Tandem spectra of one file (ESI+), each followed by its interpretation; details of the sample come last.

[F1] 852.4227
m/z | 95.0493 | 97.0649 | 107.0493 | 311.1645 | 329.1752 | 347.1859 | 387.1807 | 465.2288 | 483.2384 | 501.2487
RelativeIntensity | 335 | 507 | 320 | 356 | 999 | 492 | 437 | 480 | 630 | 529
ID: Small ions: 107.0493 C7H7O+, 97.0649 C6H9O+, 95.0493 C6H7O+. Formula: undetermined. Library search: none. tR 5.4 min.

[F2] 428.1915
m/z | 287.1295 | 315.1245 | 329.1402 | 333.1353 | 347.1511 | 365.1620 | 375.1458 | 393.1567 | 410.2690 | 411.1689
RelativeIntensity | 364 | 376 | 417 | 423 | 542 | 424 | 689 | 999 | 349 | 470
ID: Ion C20H30NO9+, likely [M+NH4]+ of C20H26O9; structure open. tR 5.2 min.

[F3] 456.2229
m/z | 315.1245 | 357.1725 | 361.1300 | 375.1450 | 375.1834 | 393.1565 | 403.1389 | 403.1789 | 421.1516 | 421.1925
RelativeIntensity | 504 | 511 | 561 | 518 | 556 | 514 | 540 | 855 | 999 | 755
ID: Composition C22H34NO9+; not identified further. This scan alone may not settle the call. tR 5.6 min.

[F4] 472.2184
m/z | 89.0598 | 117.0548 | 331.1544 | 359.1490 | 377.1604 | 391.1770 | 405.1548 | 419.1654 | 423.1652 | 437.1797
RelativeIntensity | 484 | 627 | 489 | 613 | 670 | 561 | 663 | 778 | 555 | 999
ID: Ion C22H34NO10+, likely [M+NH4]+ of C22H30O10; structure open. Confidence 0.96. tR 6.3 min.
Annotated peaks: 89.0598 C4H9O2+; 117.0548 C5H9O3+; 331.1544 C19H23O5+; 359.1490 C20H23O6+; 377.1604 C20H25O7+; 405.1548 C21H25O8+; 423.1652 C21H27O9+

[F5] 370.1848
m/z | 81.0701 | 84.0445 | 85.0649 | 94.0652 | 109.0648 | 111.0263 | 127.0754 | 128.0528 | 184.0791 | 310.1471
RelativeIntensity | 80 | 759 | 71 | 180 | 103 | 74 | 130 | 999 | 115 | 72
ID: Small ions: 127.0754 C7H11O2+, 109.0648 C7H9O+, 94.0652 C6H8N+, 85.0649 C5H9O+, 84.0445 C4H6NO+, 81.0701 C6H9+. Formula: undetermined. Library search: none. tR 5.8 min.

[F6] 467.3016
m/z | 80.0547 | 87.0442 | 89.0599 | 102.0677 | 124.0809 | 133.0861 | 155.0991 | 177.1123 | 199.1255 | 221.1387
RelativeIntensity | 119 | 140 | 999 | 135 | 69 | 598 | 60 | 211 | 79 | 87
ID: Small ions: 133.0861 C6H13O3+, 89.0599 C4H9O2+, 87.0442 C4H7O2+. Formula candidates: C26H43O7+ (74% of fragment height). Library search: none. tR 5.2 min.

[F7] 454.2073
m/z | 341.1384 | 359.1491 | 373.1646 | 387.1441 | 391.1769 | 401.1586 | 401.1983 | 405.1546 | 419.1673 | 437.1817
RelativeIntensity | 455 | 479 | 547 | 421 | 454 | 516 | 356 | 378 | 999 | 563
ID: Ion C22H32NO9+, likely [M+NH4]+ of C22H28O9; structure open. Confidence 0.97. tR 6.2 min.
Annotated peaks: 341.1384 C20H21O5+; 359.1491 C20H23O6+; 373.1646 C21H25O6+; 387.1441 C21H23O7+; 405.1546 C21H25O8+; 437.1817 C22H29O9+

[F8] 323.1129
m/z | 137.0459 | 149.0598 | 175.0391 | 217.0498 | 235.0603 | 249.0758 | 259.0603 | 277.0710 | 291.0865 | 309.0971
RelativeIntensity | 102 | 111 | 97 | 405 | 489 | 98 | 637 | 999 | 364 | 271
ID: Ion C16H19O7+, likely [M+H]+ of C16H18O7; structure open. Confidence 0.87. tR 6.3 min.
Annotated peaks: 149.0598 C9H9O2+; 175.0391 C10H7O3+; 217.0498 C12H9O4+; 235.0603 C12H11O5+; 249.0758 C13H13O5+; 259.0603 C14H11O5+; 277.0710 C14H13O6+; 291.0865 C15H15O6+; 309.0971 C15H17O7+

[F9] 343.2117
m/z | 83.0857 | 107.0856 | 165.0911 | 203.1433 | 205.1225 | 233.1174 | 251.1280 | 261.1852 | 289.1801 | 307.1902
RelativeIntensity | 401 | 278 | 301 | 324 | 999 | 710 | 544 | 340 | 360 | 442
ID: Tentative composition C18H31O6+. Confidence 0.81. tR 5.6 min.
Annotated peaks: 83.0857 C6H11+; 107.0856 C8H11+; 165.0911 C10H13O2+; 261.1852 C17H25O2+; 289.1801 C18H25O3+; 307.1902 C18H27O4+

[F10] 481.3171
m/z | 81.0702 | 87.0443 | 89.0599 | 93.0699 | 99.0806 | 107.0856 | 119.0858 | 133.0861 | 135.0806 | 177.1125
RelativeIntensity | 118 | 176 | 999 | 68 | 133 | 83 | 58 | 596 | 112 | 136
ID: Formula candidates: C27H45O7+ (100% of fragment height). The first would be C27H44O7 as [M+H]+. Under C27H45O7+: fragment formulas: 135.0806 C9H11O+, 119.0858 C9H11+, 107.0856 C8H11+, 99.0806 C6H11O+, 93.0699 C7H9+, 87.0443 C4H7O2+, 81.0702 C6H9+. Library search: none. tR 6.0 min.

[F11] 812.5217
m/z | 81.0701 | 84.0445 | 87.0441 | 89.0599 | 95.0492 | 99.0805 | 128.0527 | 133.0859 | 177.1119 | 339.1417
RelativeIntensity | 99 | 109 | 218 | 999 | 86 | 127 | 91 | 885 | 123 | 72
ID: Ion C36H78NO18+, likely [M+NH4]+ of C36H74O18; structure open. Likely class: Organooxygen compounds. This scan alone may not settle the call. Confidence 0.85. tR 5.8 min.
Annotated peaks: 81.0701 C6H9+; 87.0441 C4H7O2+; 89.0599 C4H9O2+; 95.0492 C6H7O+; 99.0805 C6H11O+; 133.0859 C6H13O3+; 177.1119 C8H17O4+
Structure candidates for C36H74O18 [M+NH4]+, most likely first: CCC(COCCOCCOCCOCCOCCO)(COCCOCCOCCOCCOCCO)COCCOCCOCCOCCOCCO, p=0.29; CCC(COCCOCCOCCOCCO)(COCCOCCOCCOCCO)COCCOCCOCCOCCOCCOCCOCCO (in silico), p=0.04; CCC(CO)(COCCOCCOCCOCCOCCOCCOCCO)COCCOCCOCCOCCOCCOCCOCCOCCO (in silico), p=0.03; none of these, p=0.64

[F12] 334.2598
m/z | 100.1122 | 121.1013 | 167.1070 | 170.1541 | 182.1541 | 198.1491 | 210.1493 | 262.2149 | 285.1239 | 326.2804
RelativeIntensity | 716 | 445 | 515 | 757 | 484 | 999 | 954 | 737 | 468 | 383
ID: Small ions: 170.1541 C10H20NO+, 121.1013 C9H13+, 100.1122 C6H14N+. Formula: undetermined. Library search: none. tR 6.1 min.

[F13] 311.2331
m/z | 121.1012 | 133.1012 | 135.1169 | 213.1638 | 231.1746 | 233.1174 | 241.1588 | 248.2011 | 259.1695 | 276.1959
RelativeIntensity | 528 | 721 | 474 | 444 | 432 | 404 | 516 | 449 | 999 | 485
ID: Mass differences fit H2O + NH3 to 276.1959. Small ions: 135.1169 C10H15+, 133.1012 C10H13+, 121.1012 C9H13+. Formula candidates: C17H31N2O3+ (77% of fragment height). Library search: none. tR 6.2 min.

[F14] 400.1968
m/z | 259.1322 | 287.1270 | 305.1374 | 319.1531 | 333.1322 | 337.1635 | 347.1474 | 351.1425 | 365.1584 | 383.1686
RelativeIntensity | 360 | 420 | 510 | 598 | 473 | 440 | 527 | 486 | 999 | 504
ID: Ion C19H30NO8+, likely [M+NH4]+ of C19H26O8; structure open. tR 6.2 min.

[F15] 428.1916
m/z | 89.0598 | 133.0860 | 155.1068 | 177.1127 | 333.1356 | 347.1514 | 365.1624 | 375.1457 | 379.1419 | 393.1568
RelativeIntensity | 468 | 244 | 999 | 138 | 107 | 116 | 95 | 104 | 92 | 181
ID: Ion C20H30NO9+, likely [M+NH4]+ of C20H26O9; structure open. This scan alone may not settle the call. Confidence 0.93. tR 5.8 min.
Annotated peaks: 89.0598 C4H9O2+; 133.0860 C6H13O3+; 155.1068 C9H15O2+; 177.1127 C8H17O4+

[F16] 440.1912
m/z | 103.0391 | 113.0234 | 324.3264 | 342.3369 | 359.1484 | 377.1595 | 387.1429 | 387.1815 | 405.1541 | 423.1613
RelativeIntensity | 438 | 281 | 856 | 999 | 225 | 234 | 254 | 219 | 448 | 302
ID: Ion C21H30NO9+, likely [M+NH4]+ of C21H26O9; structure open. Confidence 0.96. tR 5.7 min.
Annotated peaks: 103.0391 C4H7O3+; 113.0234 C5H5O3+; 359.1484 C20H23O6+; 377.1595 C20H25O7+; 405.1541 C21H25O8+

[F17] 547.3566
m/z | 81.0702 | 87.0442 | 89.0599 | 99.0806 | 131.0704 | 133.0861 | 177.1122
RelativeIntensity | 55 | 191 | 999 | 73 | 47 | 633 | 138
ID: Small ions: 133.0861 C6H13O3+, 99.0806 C6H11O+, 89.0599 C4H9O2+, 87.0442 C4H7O2+, 81.0702 C6H9+. Formula: undetermined. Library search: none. tR 6.2 min.

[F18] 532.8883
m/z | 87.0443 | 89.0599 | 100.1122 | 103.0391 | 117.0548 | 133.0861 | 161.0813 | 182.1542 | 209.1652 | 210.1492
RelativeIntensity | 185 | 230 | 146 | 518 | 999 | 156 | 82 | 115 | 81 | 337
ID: Small ions: 161.0813 C7H13O4+, 133.0861 C6H13O3+, 117.0548 C5H9O3+, 103.0391 C4H7O3+, 100.1122 C6H14N+, 89.0599 C4H9O2+, 87.0443 C4H7O2+. Formula: undetermined. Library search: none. tR 6.0 min.

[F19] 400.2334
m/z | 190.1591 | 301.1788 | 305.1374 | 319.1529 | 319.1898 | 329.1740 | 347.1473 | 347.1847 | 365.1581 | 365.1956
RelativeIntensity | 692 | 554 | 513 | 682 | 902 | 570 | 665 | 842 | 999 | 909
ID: Composition C20H34NO7+; not identified further. tR 5.8 min.

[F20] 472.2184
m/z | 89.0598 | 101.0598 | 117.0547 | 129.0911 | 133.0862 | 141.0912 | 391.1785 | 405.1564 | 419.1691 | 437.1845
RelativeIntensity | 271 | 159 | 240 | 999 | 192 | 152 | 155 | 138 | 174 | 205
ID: Ion C22H34NO10+, likely [M+NH4]+ of C22H30O10; structure open. Confidence 0.89. tR 6.0 min.
Annotated peaks: 89.0598 C4H9O2+; 101.0598 C5H9O2+; 117.0547 C5H9O3+; 129.0911 C7H13O2+; 133.0862 C6H13O3+; 141.0912 C8H13O2+

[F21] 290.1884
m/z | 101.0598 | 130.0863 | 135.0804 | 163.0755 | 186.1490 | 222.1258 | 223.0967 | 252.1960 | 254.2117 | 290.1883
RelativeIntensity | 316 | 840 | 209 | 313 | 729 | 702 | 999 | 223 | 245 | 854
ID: Likely calcium adduct ion: CaC12H30N2O3+. Confidence 0.51. tR 5.9 min.

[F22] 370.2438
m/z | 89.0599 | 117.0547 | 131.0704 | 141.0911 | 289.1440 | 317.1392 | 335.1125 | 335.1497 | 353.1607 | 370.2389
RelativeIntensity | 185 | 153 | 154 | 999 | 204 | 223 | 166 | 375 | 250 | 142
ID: Ion C16H36NO8+, likely [M+NH4]+ of C16H32O8; structure open. Much of the strong signal is not assigned to this ion. tR 5.2 min.

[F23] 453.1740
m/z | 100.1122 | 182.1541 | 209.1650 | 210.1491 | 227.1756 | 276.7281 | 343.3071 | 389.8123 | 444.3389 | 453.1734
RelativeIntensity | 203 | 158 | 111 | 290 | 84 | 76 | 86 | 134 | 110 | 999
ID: Small ions: 100.1122 C6H14N+. Formula: undetermined. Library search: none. tR 5.7 min.

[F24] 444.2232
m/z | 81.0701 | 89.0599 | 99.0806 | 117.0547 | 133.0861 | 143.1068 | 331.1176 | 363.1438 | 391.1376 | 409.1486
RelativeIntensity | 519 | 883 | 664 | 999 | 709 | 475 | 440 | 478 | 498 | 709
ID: Ion C21H34NO9+, likely [M+NH4]+ of C21H30O9; structure open. Confidence 0.88. tR 5.5 min.
Annotated peaks: 81.0701 C6H9+; 89.0599 C4H9O2+; 99.0806 C6H11O+; 117.0547 C5H9O3+; 133.0861 C6H13O3+; 143.1068 C8H15O2+; 331.1176 C18H19O6+; 363.1438 C19H23O7+

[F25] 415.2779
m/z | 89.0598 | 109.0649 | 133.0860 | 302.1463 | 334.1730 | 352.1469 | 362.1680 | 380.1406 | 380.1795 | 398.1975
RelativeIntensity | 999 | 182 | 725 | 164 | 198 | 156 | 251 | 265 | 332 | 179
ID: Small ions: 133.0860 C6H13O3+, 109.0649 C7H9O+, 89.0598 C4H9O2+. Formula: undetermined. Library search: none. tR 5.8 min.

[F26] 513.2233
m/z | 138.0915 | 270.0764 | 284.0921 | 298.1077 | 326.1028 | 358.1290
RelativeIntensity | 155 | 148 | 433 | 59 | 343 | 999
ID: Formula candidates: C27H33N2O8+ (98% of fragment height). Under C27H33N2O8+: assigned ions: 358.1290 C19H20NO6+, 326.1028 C18H16NO5+, 298.1077 C17H16NO4+, 284.0921 C16H14NO4+, 270.0764 C15H12NO4+, 138.0915 C8H12NO+. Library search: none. tR 5.9 min.

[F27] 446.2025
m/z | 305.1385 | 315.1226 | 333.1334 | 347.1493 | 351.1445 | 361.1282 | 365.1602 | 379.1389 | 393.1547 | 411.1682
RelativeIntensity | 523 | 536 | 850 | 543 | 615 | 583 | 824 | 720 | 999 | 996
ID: Ion C20H32NO10+, likely [M+NH4]+ of C20H28O10; structure open. Confidence 0.90. tR 5.4 min.
Annotated peaks: 305.1385 C17H21O5+; 315.1226 C18H19O5+; 333.1334 C18H21O6+; 347.1493 C19H23O6+; 351.1445 C18H23O7+; 361.1282 C19H21O7+; 365.1602 C19H25O7+; 379.1389 C19H23O8+; 393.1547 C20H25O8+

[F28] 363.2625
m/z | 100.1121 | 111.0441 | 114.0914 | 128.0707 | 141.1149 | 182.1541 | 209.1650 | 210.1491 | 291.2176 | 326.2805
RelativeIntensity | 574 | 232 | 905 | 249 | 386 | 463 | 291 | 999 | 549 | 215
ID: Small ions: 128.0707 C6H10NO2+, 114.0914 C6H12NO+, 111.0441 C6H7O2+, 100.1121 C6H14N+. Formula: undetermined. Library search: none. tR 5.7 min.

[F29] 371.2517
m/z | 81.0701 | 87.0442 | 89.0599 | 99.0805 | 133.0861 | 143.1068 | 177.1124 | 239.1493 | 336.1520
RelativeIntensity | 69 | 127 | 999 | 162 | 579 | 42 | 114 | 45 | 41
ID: Small ions: 133.0861 C6H13O3+, 99.0805 C6H11O+, 89.0599 C4H9O2+, 87.0442 C4H7O2+, 81.0701 C6H9+. Formula: undetermined. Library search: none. tR 5.5 min.

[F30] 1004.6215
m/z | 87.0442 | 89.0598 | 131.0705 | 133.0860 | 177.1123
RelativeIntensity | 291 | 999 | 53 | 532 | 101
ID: [M+NH4]+ of C44H90O23, probably OCCOCCOCCOCCOCCOCCOCCOCCOCCOCCOCCOCCOCCOCCOCCOCCOCCOCCOCCOCCOCCOCCO. Likely class: Organooxygen compounds. Confidence 0.75. tR 5.4 min.
Annotated peaks: 87.0442 C4H7O2+; 89.0598 C4H9O2+ (*CCOCCO); 131.0705 C6H11O3+; 133.0860 C6H13O3+ (*CCOCCOCCO); 177.1123 C8H17O4+ (*CCOCCOCCOCCO)
Structure candidates for C44H90O23 [M+NH4]+, most likely first: OCCOCCOCCOCCOCCOCCOCCOCCOCCOCCOCCOCCOCCOCCOCCOCCOCCOCCOCCOCCOCCOCCO, p=0.75; none of these, p=0.25

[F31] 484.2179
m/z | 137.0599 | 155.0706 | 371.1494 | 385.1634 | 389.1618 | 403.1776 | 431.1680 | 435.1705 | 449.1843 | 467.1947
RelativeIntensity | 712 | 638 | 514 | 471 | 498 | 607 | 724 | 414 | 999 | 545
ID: Ion C23H34NO10+, likely [M+NH4]+ of C23H30O10; structure open. tR 5.9 min.

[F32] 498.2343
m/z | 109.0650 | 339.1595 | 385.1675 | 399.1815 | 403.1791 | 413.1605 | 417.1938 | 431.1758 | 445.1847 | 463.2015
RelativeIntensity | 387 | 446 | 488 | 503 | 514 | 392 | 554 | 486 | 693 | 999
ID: Ion C24H36NO10+, likely [M+NH4]+ of C24H32O10; structure open. Confidence 0.95. tR 6.3 min.
Annotated peaks: 109.0650 C7H9O+; 339.1595 C21H23O4+; 399.1815 C23H27O6+; 413.1605 C23H25O7+

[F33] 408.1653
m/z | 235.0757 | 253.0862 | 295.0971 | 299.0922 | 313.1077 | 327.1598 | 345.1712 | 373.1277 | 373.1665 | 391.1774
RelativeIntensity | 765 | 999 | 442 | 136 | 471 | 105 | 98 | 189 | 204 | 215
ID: Ion C20H26NO8+, likely [M+NH4]+ of C20H22O8; structure open. tR 6.2 min.

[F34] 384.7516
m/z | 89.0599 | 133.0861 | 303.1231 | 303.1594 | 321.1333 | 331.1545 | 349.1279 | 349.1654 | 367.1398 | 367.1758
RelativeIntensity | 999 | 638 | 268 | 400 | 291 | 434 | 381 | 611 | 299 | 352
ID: Small ions: 133.0861 C6H13O3+, 89.0599 C4H9O2+. Formula: undetermined. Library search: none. tR 5.6 min.

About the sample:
Source given for the study: Ocean Environmental Samples
Mass spectrometer: Q Exactive
Method: Q Exactive
Title: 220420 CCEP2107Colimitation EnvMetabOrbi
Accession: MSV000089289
